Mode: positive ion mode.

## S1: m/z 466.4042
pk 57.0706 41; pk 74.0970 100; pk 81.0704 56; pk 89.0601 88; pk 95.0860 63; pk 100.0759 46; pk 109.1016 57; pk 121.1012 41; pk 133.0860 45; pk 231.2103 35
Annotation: Ion formula probably C32H52NO+. This ion alone may not settle the call. Estimated probability 0.78. It comes off at 10.9 min.
Peaks:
231.2103: C17H27+
109.1016: C8H13+
100.0759: C5H10NO+
95.0860: C7H11+
81.0704: C6H9+
74.0970: C4H12N+
57.0706: C4H9+

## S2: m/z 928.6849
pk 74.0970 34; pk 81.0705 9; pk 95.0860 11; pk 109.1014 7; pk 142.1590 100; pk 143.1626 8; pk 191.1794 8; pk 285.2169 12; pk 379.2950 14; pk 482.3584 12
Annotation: Small ions: 142.1590 C9H20N+, 109.1014 C8H13+, 95.0860 C7H11+. Formula: undetermined. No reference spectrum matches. It comes off at 11.0 min.

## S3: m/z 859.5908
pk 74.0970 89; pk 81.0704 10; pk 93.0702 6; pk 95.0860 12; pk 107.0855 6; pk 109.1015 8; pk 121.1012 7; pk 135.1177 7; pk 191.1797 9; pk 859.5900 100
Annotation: Small ions: 109.1015 C8H13+, 107.0855 C8H11+, 95.0860 C7H11+, 93.0702 C7H9+, 81.0704 C6H9+. Formula: undetermined. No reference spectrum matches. It comes off at 11.0 min.

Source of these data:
Source given for the study: environmental samples
Instrument: Q Exactive HF
Preparation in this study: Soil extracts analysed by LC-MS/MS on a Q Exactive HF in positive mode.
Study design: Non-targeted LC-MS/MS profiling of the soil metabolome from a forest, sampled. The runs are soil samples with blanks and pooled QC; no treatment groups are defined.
Method: positive mode LC-MS/MS, Q Exactive HF
Setting: forest
Material: forest soil
Title: Tuebingen Forest Soil Meta-Metabolome
Keywords: Soil, Meta-Metabolome
MassIVE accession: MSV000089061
